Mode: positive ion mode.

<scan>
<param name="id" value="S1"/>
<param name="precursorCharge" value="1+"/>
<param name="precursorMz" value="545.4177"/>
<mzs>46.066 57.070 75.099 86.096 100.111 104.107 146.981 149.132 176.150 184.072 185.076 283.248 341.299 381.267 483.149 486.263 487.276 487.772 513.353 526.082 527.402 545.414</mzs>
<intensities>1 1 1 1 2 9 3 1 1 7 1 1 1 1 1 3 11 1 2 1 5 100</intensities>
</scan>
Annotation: By mass alone: 149.132 C11H17+, 104.107 C5H14NO+, 100.111 C6H14N+, 86.096 C5H12N+, 57.070 C4H9+. Commonly read as 104.107 (choline), though other structures fit. Formula: undetermined. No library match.

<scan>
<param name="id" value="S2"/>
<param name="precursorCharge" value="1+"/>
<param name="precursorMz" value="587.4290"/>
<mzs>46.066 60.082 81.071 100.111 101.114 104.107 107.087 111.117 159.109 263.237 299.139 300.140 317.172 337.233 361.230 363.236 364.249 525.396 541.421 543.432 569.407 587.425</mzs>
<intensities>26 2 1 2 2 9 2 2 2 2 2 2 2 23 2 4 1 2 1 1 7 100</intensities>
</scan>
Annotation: By mass alone: 111.117 C8H15+, 104.107 C5H14NO+, 100.111 C6H14N+, 60.082 C3H10N+, 46.066 C2H8N+. Commonly read as 104.107 (choline), though other structures fit. Formula: undetermined. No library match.

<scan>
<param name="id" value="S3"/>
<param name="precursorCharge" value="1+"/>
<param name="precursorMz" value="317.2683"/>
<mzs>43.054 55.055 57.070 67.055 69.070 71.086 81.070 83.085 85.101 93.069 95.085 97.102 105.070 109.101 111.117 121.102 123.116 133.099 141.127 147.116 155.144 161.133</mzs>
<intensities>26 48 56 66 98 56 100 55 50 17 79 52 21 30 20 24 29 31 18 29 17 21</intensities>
<label>"C3H7+" "C4H7+" "C4H9+" "C5H7+" "C5H9+" "C5H11+" "C6H9+" "C6H11+" "C6H13+" "C7H9+" "C7H11+" "C7H13+" "C8H9+" "C8H13+" "C8H15+" "C9H13+ (loss of C9H24O4)" "C9H15+ (loss of C9H22O4)" "" "C9H17O+ (loss of C9H20O3)" "C11H15+ (loss of C7H22O4)" "" "C12H17+ (loss of C6H20O4)"</label>
</scan>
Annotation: C18H37O4+; most likely C18H36O4 as [M+H]+. No structure assigned.
Structure candidates for C18H36O4 [M+H]+, most likely first: 9,10-Dihydroxystearic acid, CCCCCCCCC(O)C(O)CCCCCCCC(=O)O, p=0.20; 10,11-dihydroxy stearic acid, CCCCCCCC(O)C(O)CCCCCCCCC(=O)O, p=0.04; 7,8-dihydroxy stearic acid, CCCCCCCCCCC(O)C(O)CCCCCC(=O)O, p=0.04; not listed, p=0.72

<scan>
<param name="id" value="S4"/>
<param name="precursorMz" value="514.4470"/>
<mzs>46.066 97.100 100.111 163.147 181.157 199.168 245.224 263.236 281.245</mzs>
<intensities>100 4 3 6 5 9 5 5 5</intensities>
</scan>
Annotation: Candidate ion formulas, none certain: C30H60NO5+ (score 0.83, explains 97%). If C30H60NO5+: main product ions: 281.245 C18H33O2+, 263.236 C18H31O+, 245.224 C18H29+, 199.168 C12H23O2+, 181.157 C12H21O+, 163.147 C12H19+, 97.100 C7H13+. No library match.

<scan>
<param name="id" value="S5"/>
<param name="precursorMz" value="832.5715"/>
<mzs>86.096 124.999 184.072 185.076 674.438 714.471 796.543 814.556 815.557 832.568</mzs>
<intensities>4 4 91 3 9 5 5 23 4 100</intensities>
<label>"C5H12N+" "" "C5H15NO4P+" "" "C35H65NO9P+ (loss of C9H18O2)" "C38H69NO9P+ (loss of C6H14O2)" "C44H79NO9P+ (loss of 2 H2O)" "C44H81NO10P+ (loss of H2O)" "" "precursor"</label>
</scan>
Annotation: C44H83NO11P+; most likely C44H82NO11P as [M+H]+. No structure assigned.
Structure candidates for C44H82NO11P [M+H]+, most likely first: p-isopgf2-pc, CCCCCCCCCCCCCCCC(=O)OCC(COP(=O)([O-])OCC[N+](C)(C)C)OC(=O)CCCC=CCC1C(O)CC(O)C1C=CC(O)CCCCC, p=0.16; CCCCCCCCCCCCCCCC(=O)OC(COC(=O)CCCC=CCC1C(O)CC(O)C1C=CC(O)CCCCC)COP(=O)([O-])OCC[N+](C)(C)C, p=0.10; not listed, p=0.74

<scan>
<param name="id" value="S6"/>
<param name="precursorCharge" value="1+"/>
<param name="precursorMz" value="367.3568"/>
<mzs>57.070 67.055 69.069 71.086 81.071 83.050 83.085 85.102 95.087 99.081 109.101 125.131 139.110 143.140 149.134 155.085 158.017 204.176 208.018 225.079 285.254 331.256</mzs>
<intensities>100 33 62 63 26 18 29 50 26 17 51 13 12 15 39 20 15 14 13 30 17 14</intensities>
<label>"C4H9+" "C5H7+" "C5H9+" "C5H11+" "C6H9+" "C5H7O+" "C6H11+" "C6H13+" "" "C6H11O+" "C8H13+" "C9H17+" "C9H15O+" "" "" "" "" "" "" "" "" ""</label>
</scan>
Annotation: Tentatively the lipid FA 24:1 (C24H46O2, [M+H]+).

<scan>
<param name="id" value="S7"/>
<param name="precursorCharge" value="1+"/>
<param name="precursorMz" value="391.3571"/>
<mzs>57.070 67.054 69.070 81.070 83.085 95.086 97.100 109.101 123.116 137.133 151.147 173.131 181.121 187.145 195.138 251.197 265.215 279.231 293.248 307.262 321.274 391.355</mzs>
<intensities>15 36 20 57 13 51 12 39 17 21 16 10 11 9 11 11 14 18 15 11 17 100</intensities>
<label>"C4H9+" "C5H7+" "C5H9+" "C6H9+" "C6H11+" "C7H11+" "C7H13+" "C8H13+" "C9H15+" "C10H17+" "C11H19+" "C13H17+" "C11H17O2+" "" "C12H19O2+ (loss of C14H28)" "" "C17H29O2+ (loss of C9H18)" "C18H31O2+ (loss of C8H16)" "C19H33O2+ (loss of C7H14)" "C20H35O2+ (loss of C6H12)" "" "precursor"</label>
</scan>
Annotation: C26H47O2+; most likely C26H46O2 as [M+H]+. No structure assigned.

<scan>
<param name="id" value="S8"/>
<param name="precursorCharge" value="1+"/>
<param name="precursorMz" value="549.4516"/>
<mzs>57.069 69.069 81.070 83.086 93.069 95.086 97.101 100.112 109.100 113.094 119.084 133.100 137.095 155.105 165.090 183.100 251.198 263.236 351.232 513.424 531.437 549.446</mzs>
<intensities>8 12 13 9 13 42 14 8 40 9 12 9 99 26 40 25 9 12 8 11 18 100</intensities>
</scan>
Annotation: Mass differences fit H2O to 531.437. By mass alone: 133.100 C10H13+, 100.112 C6H14N+, 97.101 C7H13+, 95.086 C7H11+, 83.086 C6H11+, 81.070 C6H9+, 69.069 C5H9+, 57.069 C4H9+. Formula: undetermined. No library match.

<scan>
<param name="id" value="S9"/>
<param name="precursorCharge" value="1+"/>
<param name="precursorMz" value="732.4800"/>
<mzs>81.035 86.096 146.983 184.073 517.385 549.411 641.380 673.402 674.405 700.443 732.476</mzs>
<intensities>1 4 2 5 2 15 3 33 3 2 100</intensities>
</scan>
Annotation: Mass differences fit C3H9N to 673.402. By mass alone: 86.096 C5H12N+. Formula: undetermined. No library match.

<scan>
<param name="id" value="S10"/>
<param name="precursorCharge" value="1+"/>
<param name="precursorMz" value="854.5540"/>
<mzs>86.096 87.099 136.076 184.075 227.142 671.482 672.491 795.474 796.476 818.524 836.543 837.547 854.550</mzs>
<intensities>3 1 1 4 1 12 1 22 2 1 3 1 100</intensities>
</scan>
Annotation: Mass differences fit H2O to 836.543. By mass alone: 86.096 C5H12N+. Formula: undetermined. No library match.

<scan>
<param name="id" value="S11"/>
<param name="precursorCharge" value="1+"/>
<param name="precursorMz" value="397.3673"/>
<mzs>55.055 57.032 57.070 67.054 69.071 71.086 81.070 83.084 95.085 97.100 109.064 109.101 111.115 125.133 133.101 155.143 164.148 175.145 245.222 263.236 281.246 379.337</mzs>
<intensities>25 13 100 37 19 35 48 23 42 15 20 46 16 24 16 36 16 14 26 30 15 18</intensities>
<label>"C4H7+" "" "C4H9+" "C5H7+" "C5H9+" "C5H11+" "C6H9+" "C6H11+" "C7H11+" "" "C7H9O+" "C8H13+" "C8H15+" "C9H17+" "C10H13+" "C10H19O+" "" "" "" "" "C18H33O2+ (loss of C7H16O)" ""</label>
</scan>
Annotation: C25H49O3+; most likely C25H48O3 as [M+H]+. No structure assigned.

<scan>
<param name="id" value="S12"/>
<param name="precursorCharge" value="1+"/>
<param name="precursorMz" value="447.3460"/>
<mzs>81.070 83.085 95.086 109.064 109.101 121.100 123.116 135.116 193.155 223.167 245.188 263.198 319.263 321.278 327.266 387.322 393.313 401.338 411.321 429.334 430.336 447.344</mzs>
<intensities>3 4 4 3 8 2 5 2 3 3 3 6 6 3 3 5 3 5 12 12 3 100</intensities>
<label>"C6H9+" "C6H11+" "C7H11+" "C7H9O+" "C8H13+" "C9H13+" "C9H15+" "C10H15+" "" "C14H23O2+" "C17H25O+" "" "C21H35O2+ (loss of C7H12O2)" "C21H37O2+ (loss of C7H10O2)" "C23H35O+ (loss of C5H12O3)" "C26H43O2+ (loss of C2H4O2)" "C28H41O+ (loss of 3 H2O)" "C27H45O2+ (loss of CH2O2)" "" "C28H45O3+ (loss of H2O)" "" "precursor"</label>
</scan>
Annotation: Best ion formula, uncertain: C28H47O4+.

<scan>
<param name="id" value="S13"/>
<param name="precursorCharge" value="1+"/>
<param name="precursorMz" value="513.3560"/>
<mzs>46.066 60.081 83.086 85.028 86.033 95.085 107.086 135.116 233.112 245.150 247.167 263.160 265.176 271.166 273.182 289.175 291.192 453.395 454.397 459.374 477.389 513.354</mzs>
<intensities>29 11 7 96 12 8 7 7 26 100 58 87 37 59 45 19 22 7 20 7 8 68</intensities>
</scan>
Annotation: By mass alone: 107.086 C8H11+, 95.085 C7H11+, 85.028 C4H5O2+, 83.086 C6H11+, 60.081 C3H10N+, 46.066 C2H8N+. Commonly read as 85.028 (the acylcarnitine marker), though other structures fit. Formula: undetermined. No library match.

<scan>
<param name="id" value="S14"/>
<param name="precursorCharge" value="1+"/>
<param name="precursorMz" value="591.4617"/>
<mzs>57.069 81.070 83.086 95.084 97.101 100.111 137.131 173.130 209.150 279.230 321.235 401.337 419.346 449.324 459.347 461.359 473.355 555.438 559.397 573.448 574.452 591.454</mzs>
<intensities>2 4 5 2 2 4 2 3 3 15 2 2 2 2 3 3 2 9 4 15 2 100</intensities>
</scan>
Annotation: Mass differences fit H2O to 573.448, 2 H2O to 555.438. By mass alone: 100.111 C6H14N+, 97.101 C7H13+, 83.086 C6H11+, 81.070 C6H9+, 57.069 C4H9+. Candidate ion formulas, none certain: C31H63N2O8+ (score 0.10, explains 87%). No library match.

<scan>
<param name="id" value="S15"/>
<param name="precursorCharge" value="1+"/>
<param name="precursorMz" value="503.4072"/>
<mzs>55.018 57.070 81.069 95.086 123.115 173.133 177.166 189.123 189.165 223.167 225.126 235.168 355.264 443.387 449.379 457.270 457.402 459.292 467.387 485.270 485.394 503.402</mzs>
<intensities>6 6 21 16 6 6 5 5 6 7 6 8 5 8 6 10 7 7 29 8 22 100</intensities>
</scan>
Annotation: Mass differences fit H2O to 485.394, 2 H2O to 467.387, CH2O2 to 457.402, C2H4O2 to 443.387. By mass alone: 173.133 C13H17+, 95.086 C7H11+, 81.069 C6H9+, 57.070 C4H9+, 55.018 C3H3O+. Candidate ion formulas, none certain: C30H56NaO4+ (score 0.14, explains 73%). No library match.

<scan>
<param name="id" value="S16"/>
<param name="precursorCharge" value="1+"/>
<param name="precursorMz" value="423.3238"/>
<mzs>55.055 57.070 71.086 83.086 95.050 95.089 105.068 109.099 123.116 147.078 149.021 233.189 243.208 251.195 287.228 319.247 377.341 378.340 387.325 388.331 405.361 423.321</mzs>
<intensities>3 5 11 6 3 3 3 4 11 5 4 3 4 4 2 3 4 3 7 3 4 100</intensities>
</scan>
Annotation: By mass alone: 95.050 C6H7O+, 83.086 C6H11+, 71.086 C5H11+, 57.070 C4H9+, 55.055 C4H7+. Formula: undetermined. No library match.

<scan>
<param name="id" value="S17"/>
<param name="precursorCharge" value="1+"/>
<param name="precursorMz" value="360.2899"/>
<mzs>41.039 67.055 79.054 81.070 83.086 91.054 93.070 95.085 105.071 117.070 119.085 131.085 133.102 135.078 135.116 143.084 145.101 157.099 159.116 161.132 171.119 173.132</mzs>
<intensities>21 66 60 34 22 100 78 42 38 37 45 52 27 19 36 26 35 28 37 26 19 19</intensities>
<label>"C3H5+" "C5H7+" "C6H7+" "C6H9+" "C6H11+" "C7H7+" "C7H9+" "C7H11+" "C8H9+" "C9H9+" "C9H11+" "C10H11+" "C10H13+" "" "C10H15+" "C11H11+" "C11H13+" "" "C12H15+" "C12H17+ (loss of C11H21NO2)" "" "C13H17+ (loss of C10H21NO2)"</label>
</scan>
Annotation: Best ion formula, uncertain: C23H38NO2+.

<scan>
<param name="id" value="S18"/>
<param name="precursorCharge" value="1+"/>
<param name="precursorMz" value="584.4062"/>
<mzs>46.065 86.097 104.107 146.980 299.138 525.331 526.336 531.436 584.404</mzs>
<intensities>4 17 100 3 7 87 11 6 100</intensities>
<label>"C2H8N+" "C5H12N+" "C5H14NO+" "" "" "C27H51NaO6P+ (loss of C3H9N)" "" "" "precursor"</label>
</scan>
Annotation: Tentatively the lipid LPC O-22:2 (C30H60NO6P, [M+Na]+).

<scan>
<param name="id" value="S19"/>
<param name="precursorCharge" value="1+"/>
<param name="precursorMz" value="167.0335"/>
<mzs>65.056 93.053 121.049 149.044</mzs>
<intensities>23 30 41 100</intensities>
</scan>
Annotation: Reads as siloxane background ion.

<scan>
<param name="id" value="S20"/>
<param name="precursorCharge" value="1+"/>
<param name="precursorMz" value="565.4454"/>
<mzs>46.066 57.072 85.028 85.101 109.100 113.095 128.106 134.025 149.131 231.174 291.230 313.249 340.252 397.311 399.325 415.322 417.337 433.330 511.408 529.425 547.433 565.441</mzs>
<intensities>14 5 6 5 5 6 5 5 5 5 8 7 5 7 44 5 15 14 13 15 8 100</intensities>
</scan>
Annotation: Mass differences fit H2O to 547.433, 2 H2O to 529.425. By mass alone: 85.101 C6H13+, 85.028 C4H5O2+, 46.066 C2H8N+. Formula: undetermined. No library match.

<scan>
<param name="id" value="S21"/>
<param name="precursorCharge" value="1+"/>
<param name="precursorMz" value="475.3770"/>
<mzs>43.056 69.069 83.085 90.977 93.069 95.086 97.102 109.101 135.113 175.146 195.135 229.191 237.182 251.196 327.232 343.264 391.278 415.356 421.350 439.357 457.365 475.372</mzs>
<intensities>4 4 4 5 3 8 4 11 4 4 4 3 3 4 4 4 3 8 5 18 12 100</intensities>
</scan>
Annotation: Mass differences fit H2O to 457.365, 2 H2O to 439.357, C2H4O2 to 415.356. By mass alone: 109.101 C8H13+, 97.102 C7H13+, 95.086 C7H11+, 93.069 C7H9+, 83.085 C6H11+, 69.069 C5H9+. Formula: undetermined. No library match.

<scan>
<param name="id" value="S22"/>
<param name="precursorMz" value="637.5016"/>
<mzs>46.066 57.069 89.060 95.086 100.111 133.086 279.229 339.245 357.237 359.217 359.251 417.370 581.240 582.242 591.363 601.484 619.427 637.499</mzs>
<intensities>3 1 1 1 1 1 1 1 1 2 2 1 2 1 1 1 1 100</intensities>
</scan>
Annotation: By mass alone: 100.111 C6H14N+, 95.086 C7H11+, 89.060 C4H9O2+, 57.069 C4H9+, 46.066 C2H8N+. Commonly read as 89.060 (polyethylene glycol unit), though other structures fit. Formula: undetermined. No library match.

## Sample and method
Species: Homo sapiens
Instrument: 6545 Q-TOF LC/MS
Study: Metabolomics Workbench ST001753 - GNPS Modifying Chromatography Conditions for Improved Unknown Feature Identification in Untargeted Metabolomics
